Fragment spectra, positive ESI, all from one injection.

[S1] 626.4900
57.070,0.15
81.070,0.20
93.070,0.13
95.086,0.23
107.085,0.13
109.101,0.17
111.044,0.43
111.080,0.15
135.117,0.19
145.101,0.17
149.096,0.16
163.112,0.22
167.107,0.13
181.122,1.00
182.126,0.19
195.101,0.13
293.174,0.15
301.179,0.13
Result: Tentative formulas, best first: C36H69NO5P+ (95% of fragment height). Fragments with one fitting formula: 145.101 C11H13+, 135.117 C10H15+, 109.101 C8H13+, 107.085 C8H11+, 95.086 C7H11+, 93.070 C7H9+, 81.070 C6H9+, 57.070 C4H9+. tR 6.6 min.

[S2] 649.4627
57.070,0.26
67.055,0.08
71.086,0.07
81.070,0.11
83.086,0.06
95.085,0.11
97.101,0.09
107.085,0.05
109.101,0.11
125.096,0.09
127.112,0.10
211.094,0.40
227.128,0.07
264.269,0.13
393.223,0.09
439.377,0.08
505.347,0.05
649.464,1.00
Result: Best ion formula, uncertain: C36H66NaO8+. tR 6.6 min.
Peak assignments: m/z 649.464 C36H66NaO8+ precursor; m/z 505.347 C28H50NaO6+ (loss of C8H16O2); m/z 393.223 C20H34NaO6+; m/z 227.128 C12H19O4+; m/z 211.094 C9H16NaO4+; m/z 127.112 C8H15O+; m/z 109.101 C8H13+; m/z 107.085 C8H11+; m/z 97.101 C7H13+; m/z 95.085 C7H11+; m/z 83.086 C6H11+; m/z 81.070 C6H9+; m/z 71.086 C5H11+; m/z 67.055 C5H7+; m/z 57.070 C4H9+

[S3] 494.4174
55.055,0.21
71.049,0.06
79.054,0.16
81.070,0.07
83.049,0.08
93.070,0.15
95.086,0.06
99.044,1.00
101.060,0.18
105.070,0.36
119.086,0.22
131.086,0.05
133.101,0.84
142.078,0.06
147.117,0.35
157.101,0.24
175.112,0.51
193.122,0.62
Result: Ion C30H56NO4+, likely [M+NH4]+ of C30H52O4; structure open. tR 6.5 min.
Peak assignments: m/z 193.122 C12H17O2+; m/z 175.112 C12H15O+; m/z 157.101 C12H13+; m/z 147.117 C11H15+; m/z 131.086 C10H11+; m/z 119.086 C9H11+; m/z 105.070 C8H9+; m/z 101.060 C5H9O2+; m/z 99.044 C5H7O2+; m/z 95.086 C7H11+; m/z 93.070 C7H9+; m/z 83.049 C5H7O+; m/z 81.070 C6H9+; m/z 79.054 C6H7+; m/z 71.049 C4H7O+; m/z 55.055 C4H7+

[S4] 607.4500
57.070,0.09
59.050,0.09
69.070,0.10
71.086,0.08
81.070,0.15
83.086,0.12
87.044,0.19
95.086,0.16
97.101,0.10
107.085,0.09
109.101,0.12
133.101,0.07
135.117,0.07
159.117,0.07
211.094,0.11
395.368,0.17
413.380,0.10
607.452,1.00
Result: Best ion formula, uncertain: C34H64NaO7+. tR 6.6 min.
Peak assignments: m/z 607.452 C34H64NaO7+ precursor; m/z 211.094 C9H16NaO4+; m/z 159.117 C12H15+; m/z 135.117 C10H15+; m/z 109.101 C8H13+; m/z 107.085 C8H11+; m/z 97.101 C7H13+; m/z 95.086 C7H11+; m/z 87.044 C4H7O2+; m/z 83.086 C6H11+; m/z 81.070 C6H9+; m/z 71.086 C5H11+; m/z 69.070 C5H9+; m/z 59.050 C3H7O+; m/z 57.070 C4H9+

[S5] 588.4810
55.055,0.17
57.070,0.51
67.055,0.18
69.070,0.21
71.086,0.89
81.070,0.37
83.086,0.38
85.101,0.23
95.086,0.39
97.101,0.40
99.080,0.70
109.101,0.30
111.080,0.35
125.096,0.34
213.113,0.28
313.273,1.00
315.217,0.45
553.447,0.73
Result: Tentative formulas, best first: C33H66NO7+ (97% of fragment height). If C33H66NO7+: main product ions: 553.447 C33H61O6+, 315.217 C17H31O5+, 313.273 C19H37O3+, 213.113 C11H17O4+, 111.080 C7H11O+, 109.101 C8H13+, 99.080 C6H11O+, 97.101 C7H13+, 95.086 C7H11+, 85.101 C6H13+, 83.086 C6H11+, 81.070 C6H9+, 71.086 C5H11+, 69.070 C5H9+, 67.055 C5H7+, 57.070 C4H9+, 55.055 C4H7+. tR 6.5 min.

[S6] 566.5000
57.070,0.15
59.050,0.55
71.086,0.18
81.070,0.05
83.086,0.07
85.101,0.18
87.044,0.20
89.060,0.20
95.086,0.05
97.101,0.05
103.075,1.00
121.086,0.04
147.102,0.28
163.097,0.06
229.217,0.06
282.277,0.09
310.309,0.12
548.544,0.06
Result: Best ion formula, uncertain: C31H68NO7+. tR 6.5 min.
Peak assignments: m/z 310.309 C20H40NO+; m/z 282.277 C18H36NO+; m/z 229.217 C14H29O2+; m/z 163.097 C7H15O4+; m/z 147.102 C7H15O3+; m/z 103.075 C5H11O2+; m/z 97.101 C7H13+; m/z 95.086 C7H11+; m/z 87.044 C4H7O2+; m/z 85.101 C6H13+; m/z 83.086 C6H11+; m/z 81.070 C6H9+; m/z 71.086 C5H11+; m/z 59.050 C3H7O+; m/z 57.070 C4H9+
Possible structures for C31H64O7 [M+NH4]+ (probability): CCCCCCCCCCCCCCCCCCOCCOCCOCCOCCOCCOCCOC: 0.28; other: 0.72

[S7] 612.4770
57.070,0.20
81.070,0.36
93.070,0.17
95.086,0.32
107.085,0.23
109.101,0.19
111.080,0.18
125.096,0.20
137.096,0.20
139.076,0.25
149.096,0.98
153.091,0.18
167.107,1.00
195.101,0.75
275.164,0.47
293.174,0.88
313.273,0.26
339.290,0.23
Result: Fragments with one fitting formula: 109.101 C8H13+, 107.085 C8H11+, 95.086 C7H11+, 93.070 C7H9+, 81.070 C6H9+, 57.070 C4H9+. tR 6.6 min.

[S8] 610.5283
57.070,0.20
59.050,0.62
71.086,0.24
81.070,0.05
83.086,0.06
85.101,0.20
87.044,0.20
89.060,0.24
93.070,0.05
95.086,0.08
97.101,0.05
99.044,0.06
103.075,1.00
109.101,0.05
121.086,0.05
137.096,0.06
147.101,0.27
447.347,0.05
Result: Best ion formula, uncertain: C33H72NO8+. This scan alone may not settle the call. tR 6.4 min.
Peak assignments: m/z 147.101 C7H15O3+; m/z 137.096 C9H13O+; m/z 109.101 C8H13+; m/z 103.075 C5H11O2+; m/z 99.044 C5H7O2+; m/z 97.101 C7H13+; m/z 95.086 C7H11+; m/z 93.070 C7H9+; m/z 87.044 C4H7O2+; m/z 85.101 C6H13+; m/z 83.086 C6H11+; m/z 81.070 C6H9+; m/z 71.086 C5H11+; m/z 59.050 C3H7O+; m/z 57.070 C4H9+
Possible structures for C33H68O8 [M+NH4]+ (probability): CCCCCCCCCCCCCCCOCC(C)OCC(C)OCC(C)OCC(C)OCCOCCOCCO: 0.12; CCCCCCCCCCCCCCOCC(C)OCC(C)OCC(C)OCC(C)OCC(C)OCCOCCO: 0.07; other: 0.81

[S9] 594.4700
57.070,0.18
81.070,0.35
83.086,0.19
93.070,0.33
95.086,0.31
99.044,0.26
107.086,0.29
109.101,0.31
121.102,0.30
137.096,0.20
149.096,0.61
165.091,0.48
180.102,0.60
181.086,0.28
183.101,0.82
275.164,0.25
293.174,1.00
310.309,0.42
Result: Best ion formula, uncertain: C35H64NO6+. This scan alone may not settle the call. tR 6.4 min.
Peak assignments: m/z 310.309 C20H40NO+; m/z 293.174 C17H25O4+; m/z 275.164 C17H23O3+; m/z 183.101 C10H15O3+; m/z 181.086 C10H13O3+; m/z 180.102 C10H14NO2+; m/z 165.091 C10H13O2+; m/z 149.096 C10H13O+; m/z 137.096 C9H13O+; m/z 109.101 C8H13+; m/z 107.086 C8H11+; m/z 99.044 C5H7O2+; m/z 95.086 C7H11+; m/z 93.070 C7H9+; m/z 83.086 C6H11+; m/z 81.070 C6H9+; m/z 57.070 C4H9+

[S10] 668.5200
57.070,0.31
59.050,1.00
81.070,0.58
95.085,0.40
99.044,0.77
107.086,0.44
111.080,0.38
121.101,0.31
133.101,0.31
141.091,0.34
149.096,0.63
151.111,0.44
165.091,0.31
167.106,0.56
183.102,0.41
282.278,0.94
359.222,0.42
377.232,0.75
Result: Tentative formulas, best first: C42H70NO5+ (100% of fragment height). Fragments with one fitting formula: 107.086 C8H11+, 95.085 C7H11+, 81.070 C6H9+, 59.050 C3H7O+, 57.070 C4H9+. tR 6.4 min.

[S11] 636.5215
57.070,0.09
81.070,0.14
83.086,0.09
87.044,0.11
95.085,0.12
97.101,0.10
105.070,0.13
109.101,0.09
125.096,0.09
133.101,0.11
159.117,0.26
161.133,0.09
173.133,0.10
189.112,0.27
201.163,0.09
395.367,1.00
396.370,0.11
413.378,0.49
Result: Best ion formula, uncertain: C38H70NO6+. tR 6.5 min.
Peak assignments: m/z 413.378 C29H49O+; m/z 201.163 C15H21+; m/z 189.112 C9H17O4+; m/z 173.133 C13H17+; m/z 161.133 C12H17+; m/z 159.117 C12H15+; m/z 109.101 C8H13+; m/z 105.070 C8H9+; m/z 97.101 C7H13+; m/z 95.085 C7H11+; m/z 87.044 C4H7O2+; m/z 83.086 C6H11+; m/z 81.070 C6H9+; m/z 57.070 C4H9+

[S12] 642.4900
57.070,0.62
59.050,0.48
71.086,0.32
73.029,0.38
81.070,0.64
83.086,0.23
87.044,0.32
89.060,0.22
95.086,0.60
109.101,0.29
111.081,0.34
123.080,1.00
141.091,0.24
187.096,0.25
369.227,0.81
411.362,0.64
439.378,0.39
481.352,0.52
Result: Fragments with one fitting formula: 109.101 C8H13+, 95.086 C7H11+, 89.060 C4H9O2+, 87.044 C4H7O2+, 83.086 C6H11+, 81.070 C6H9+, 73.029 C3H5O2+, 71.086 C5H11+, 59.050 C3H7O+, 57.070 C4H9+. Possible markers: 89.060 (polyethylene glycol unit). tR 6.5 min.

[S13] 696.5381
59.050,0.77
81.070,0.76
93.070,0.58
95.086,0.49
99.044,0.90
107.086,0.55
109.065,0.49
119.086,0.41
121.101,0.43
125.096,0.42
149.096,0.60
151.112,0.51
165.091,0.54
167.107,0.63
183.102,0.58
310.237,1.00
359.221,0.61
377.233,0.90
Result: Best ion formula, uncertain: C40H74NO8+. This scan alone may not settle the call. tR 6.5 min.
Peak assignments: m/z 377.233 C22H33O5+; m/z 359.221 C22H31O4+; m/z 310.237 C18H32NO3+; m/z 183.102 C10H15O3+; m/z 167.107 C10H15O2+; m/z 165.091 C10H13O2+; m/z 151.112 C10H15O+; m/z 149.096 C10H13O+; m/z 119.086 C9H11+; m/z 109.065 C7H9O+; m/z 107.086 C8H11+; m/z 99.044 C5H7O2+; m/z 95.086 C7H11+; m/z 93.070 C7H9+; m/z 81.070 C6H9+; m/z 59.050 C3H7O+

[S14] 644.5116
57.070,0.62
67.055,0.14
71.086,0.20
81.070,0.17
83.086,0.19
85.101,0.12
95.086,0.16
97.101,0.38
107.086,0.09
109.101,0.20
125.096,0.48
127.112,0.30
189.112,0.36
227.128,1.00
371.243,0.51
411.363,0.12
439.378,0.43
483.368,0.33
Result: Ion C36H70NO8+, likely [M+NH4]+ of C36H66O8; structure open. Likely class: Glycerolipids. tR 6.6 min.
Peak assignments: m/z 483.368 C28H51O6+ (loss of C8H19NO2); m/z 439.378 C27H51O4+; m/z 371.243 C20H35O6+; m/z 227.128 C12H19O4+; m/z 189.112 C9H17O4+; m/z 127.112 C8H15O+; m/z 109.101 C8H13+; m/z 107.086 C8H11+; m/z 97.101 C7H13+; m/z 95.086 C7H11+; m/z 85.101 C6H13+; m/z 83.086 C6H11+; m/z 81.070 C6H9+; m/z 71.086 C5H11+; m/z 67.055 C5H7+; m/z 57.070 C4H9+

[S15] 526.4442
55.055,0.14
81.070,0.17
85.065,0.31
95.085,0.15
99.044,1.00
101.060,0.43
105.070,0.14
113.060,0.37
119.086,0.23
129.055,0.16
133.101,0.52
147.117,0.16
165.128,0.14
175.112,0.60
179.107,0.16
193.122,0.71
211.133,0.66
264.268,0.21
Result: Tentative formulas, best first: C31H60NO5+ (100% of fragment height). If C31H60NO5+: fragment formulas: 264.268 C18H34N+, 211.133 C12H19O3+, 193.122 C12H17O2+, 179.107 C11H15O2+, 175.112 C12H15O+, 165.128 C11H17O+, 147.117 C11H15+, 129.055 C6H9O3+, 119.086 C9H11+, 113.060 C6H9O2+, 105.070 C8H9+, 101.060 C5H9O2+, 99.044 C5H7O2+, 95.085 C7H11+, 85.065 C5H9O+, 81.070 C6H9+, 55.055 C4H7+. tR 6.4 min.

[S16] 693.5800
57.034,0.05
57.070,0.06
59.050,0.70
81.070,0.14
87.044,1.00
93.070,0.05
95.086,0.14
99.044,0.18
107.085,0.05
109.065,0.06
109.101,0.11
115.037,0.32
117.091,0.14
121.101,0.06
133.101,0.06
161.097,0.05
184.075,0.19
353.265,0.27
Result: Fragments with one fitting formula: 109.101 C8H13+, 107.085 C8H11+, 95.086 C7H11+, 93.070 C7H9+, 87.044 C4H7O2+, 81.070 C6H9+, 59.050 C3H7O+, 57.070 C4H9+, 57.034 C3H5O+. tR 6.5 min.

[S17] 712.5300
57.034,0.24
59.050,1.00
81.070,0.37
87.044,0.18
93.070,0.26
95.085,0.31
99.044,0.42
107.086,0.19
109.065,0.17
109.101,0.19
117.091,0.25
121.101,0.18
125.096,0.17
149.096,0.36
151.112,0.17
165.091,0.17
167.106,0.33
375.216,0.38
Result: Tentative formulas, best first: C40H75NO7P+ (100% of fragment height). Fragments with one fitting formula: 151.112 C10H15O+, 149.096 C10H13O+, 109.101 C8H13+, 107.086 C8H11+, 95.085 C7H11+, 93.070 C7H9+, 87.044 C4H7O2+, 81.070 C6H9+, 59.050 C3H7O+, 57.034 C3H5O+. tR 6.5 min.

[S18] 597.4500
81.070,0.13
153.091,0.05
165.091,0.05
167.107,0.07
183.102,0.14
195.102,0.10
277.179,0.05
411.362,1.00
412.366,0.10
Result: Tentative formulas, best first: C38H61O5+ (94% of fragment height). If C38H61O5+: assigned ions: 411.362 C29H47O+, 277.179 C17H25O3+, 195.102 C11H15O3+, 183.102 C10H15O3+, 167.107 C10H15O2+, 165.091 C10H13O2+, 153.091 C9H13O2+, 81.070 C6H9+. tR 6.5 min.

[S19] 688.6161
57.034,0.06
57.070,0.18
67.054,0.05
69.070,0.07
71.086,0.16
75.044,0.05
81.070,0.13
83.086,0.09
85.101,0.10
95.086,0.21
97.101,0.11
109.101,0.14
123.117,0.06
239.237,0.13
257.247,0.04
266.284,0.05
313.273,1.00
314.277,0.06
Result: Tentatively the lipid Cer 42:1;O3 (C42H83NO4, [M+Na]+). Another ion of the same compound would help confirm this. tR 6.4 min.
Peak assignments: m/z 313.273 C19H37O3+; m/z 266.284 C18H36N+; m/z 257.247 C16H33O2+; m/z 239.237 C16H31O+; m/z 123.117 C9H15+; m/z 109.101 C8H13+; m/z 97.101 C7H13+; m/z 95.086 C7H11+; m/z 85.101 C6H13+; m/z 83.086 C6H11+; m/z 81.070 C6H9+; m/z 75.044 C3H7O2+; m/z 71.086 C5H11+; m/z 69.070 C5H9+; m/z 67.054 C5H7+; m/z 57.070 C4H9+; m/z 57.034 C3H5O+

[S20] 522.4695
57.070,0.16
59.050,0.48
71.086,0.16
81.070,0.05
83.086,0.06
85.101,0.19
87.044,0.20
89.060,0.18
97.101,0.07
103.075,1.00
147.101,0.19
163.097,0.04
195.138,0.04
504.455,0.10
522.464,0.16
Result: Fragments with one fitting formula: 97.101 C7H13+, 89.060 C4H9O2+, 87.044 C4H7O2+, 85.101 C6H13+, 83.086 C6H11+, 71.086 C5H11+, 59.050 C3H7O+, 57.070 C4H9+. Possible markers: 89.060 (polyethylene glycol unit). tR 6.5 min.

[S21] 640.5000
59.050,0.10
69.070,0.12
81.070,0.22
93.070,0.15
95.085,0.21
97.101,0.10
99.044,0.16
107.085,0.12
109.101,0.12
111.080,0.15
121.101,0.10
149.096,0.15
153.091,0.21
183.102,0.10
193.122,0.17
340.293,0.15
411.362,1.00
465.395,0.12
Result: Fragments with one fitting formula: 109.101 C8H13+, 107.085 C8H11+, 97.101 C7H13+, 95.085 C7H11+, 93.070 C7H9+, 81.070 C6H9+, 69.070 C5H9+, 59.050 C3H7O+. tR 6.5 min.

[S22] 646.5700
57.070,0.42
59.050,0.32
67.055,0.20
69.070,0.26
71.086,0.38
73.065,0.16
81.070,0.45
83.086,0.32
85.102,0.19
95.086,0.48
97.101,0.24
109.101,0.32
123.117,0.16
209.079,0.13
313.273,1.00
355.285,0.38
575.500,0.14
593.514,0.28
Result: Fragments with one fitting formula: 123.117 C9H15+, 109.101 C8H13+, 97.101 C7H13+, 95.086 C7H11+, 85.102 C6H13+, 83.086 C6H11+, 81.070 C6H9+, 73.065 C4H9O+, 71.086 C5H11+, 69.070 C5H9+, 67.055 C5H7+, 59.050 C3H7O+, 57.070 C4H9+. tR 6.5 min.

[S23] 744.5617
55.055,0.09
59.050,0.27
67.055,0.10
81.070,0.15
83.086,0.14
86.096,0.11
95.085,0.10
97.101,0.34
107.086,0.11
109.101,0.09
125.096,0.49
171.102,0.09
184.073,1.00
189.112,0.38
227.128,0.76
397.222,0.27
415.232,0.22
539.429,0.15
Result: Fragments with one fitting formula: 109.101 C8H13+, 107.086 C8H11+, 97.101 C7H13+, 95.085 C7H11+, 86.096 C5H12N+, 83.086 C6H11+, 81.070 C6H9+, 67.055 C5H7+, 59.050 C3H7O+, 55.055 C4H7+. tR 6.4 min.

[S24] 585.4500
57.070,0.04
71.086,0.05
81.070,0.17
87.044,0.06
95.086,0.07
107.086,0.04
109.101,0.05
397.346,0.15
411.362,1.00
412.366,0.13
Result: Best ion formula, uncertain: C37H61O5+. The call may need more than this one scan. tR 6.5 min.
Peak assignments: m/z 411.362 C29H47O+ (loss of C8H14O4); m/z 397.346 C28H45O+ (loss of C9H16O4); m/z 109.101 C8H13+; m/z 107.086 C8H11+; m/z 95.086 C7H11+; m/z 87.044 C4H7O2+; m/z 81.070 C6H9+; m/z 71.086 C5H11+; m/z 57.070 C4H9+

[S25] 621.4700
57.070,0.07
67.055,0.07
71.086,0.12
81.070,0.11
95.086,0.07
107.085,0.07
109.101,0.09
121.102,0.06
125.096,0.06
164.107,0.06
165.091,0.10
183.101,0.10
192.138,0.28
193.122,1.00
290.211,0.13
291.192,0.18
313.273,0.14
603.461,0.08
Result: Tentative formulas, best first: C32H65N2O9+ (100% of fragment height). Fragments with one fitting formula: 109.101 C8H13+, 107.085 C8H11+, 95.086 C7H11+, 81.070 C6H9+, 71.086 C5H11+, 67.055 C5H7+, 57.070 C4H9+. tR 6.5 min.

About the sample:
Species: Homo sapiens
Instrument: Q Exactive
Preparation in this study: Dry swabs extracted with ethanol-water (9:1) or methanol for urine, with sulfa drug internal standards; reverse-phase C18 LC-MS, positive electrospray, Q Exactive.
Material: anal region
Clinical group: healthy
Method: C18 positive ESI, Q Exactive
Extract: ethanol-water (9:1)
Data set: Amerindians UrbanizationGradient
